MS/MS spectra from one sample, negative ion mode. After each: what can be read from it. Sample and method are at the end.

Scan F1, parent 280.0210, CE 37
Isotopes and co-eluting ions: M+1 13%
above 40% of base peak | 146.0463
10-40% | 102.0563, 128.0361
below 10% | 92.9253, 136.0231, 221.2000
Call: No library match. No confident formula. Retention 1052 s.

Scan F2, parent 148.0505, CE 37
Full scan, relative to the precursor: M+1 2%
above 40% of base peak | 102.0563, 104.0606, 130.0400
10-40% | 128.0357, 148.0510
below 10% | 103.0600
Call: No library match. No confident formula. Precursor loses H2O to 130.0400, CO2 to 104.0606. Retention 1057 s.

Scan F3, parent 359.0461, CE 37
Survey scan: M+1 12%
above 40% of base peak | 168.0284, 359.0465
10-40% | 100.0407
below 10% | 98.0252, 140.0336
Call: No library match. Ranked ion formulas (unconfirmed): C15H11N4O5S- (95% of fragment height). Retention 1067 s.

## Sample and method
Sample origin: Mus musculus
Mass spectrometer: Thermo Q Exactive Plus Orbitrap
Sample metadata: genotype: wild type; time: 60 min after glutamine; treatment: 5 mM glutamine resupply after glutamine-free medium; material: primary hepatocytes; chromatography: Other; HILICpak VT50 2D column (150 mm x 2.0 mm, 5 µm particle size, Shodex, Japan)
Title: GLS2KO vs WT mouse hepatocytes
